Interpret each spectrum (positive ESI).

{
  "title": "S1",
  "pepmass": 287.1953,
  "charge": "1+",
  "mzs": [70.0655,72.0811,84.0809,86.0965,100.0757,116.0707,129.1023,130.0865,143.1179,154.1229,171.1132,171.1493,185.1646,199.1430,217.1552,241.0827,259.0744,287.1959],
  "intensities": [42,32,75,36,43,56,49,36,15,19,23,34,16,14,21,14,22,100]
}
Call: Likely formula C14H26N2O4 ([M+H]+, ion C14H27N2O4+). Class: Carboxylic acids and derivatives. RT = 40 s.
Peak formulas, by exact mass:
70.0655: C4H8N+
72.0811: C4H10N+
84.0809: C5H10N+
86.0965: C5H12N+
100.0757: C5H10NO+ (C9H17NO3 lost)
116.0707: C5H10NO2+ (C9H17NO2 lost)
129.1023: C6H13N2O+ (C8H14O3 lost)
130.0865: C6H12NO2+ (C8H15NO2 lost)
143.1179: C7H15N2O+ (C7H12O3 lost)
154.1229: C9H16NO+ (C5H11NO3 lost)
171.1132: C8H15N2O2+ (C6H12O2 lost)
171.1493: C9H19N2O+ (C5H8O3 lost)
185.1646: C10H21N2O+ (C4H6O3 lost)
199.1430: C10H19N2O2+ (C4H8O2 lost)
217.1552: C10H21N2O3+ (C4H6O lost)
287.1959: C14H27N2O4+ (precursor)

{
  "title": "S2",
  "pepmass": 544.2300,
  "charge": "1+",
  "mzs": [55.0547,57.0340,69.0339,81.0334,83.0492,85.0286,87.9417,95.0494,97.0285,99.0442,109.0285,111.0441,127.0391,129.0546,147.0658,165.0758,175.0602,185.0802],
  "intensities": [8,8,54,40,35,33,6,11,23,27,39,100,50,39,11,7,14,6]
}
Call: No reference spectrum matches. Formula: undetermined. Low-mass fragments fit 85.0286 C4H5O2+, 69.0339 C4H5O+, 57.0340 C3H5O+, 55.0547 C4H7+. RT = 43 s

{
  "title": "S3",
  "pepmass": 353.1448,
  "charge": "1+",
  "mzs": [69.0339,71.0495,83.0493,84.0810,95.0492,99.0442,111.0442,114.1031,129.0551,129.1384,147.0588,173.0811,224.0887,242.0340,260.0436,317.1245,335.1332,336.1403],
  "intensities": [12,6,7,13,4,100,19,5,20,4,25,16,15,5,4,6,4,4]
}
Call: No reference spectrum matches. Tentative formulas, best first: C15H21N4O6+, score 0.08. Losses from the precursor: C6H12O6 to 173.0811. Low-mass fragments fit 129.0551 C6H9O3+, 84.0810 C5H10N+, 71.0495 C4H7O+, 69.0339 C4H5O+. RT = 47 s

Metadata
Source: Rattus norvegicus
Mass spectrometer: Q Exactive
Material: feces
Dataset: ONR RatStudy
Keywords: Sleep Deprivation
Accession: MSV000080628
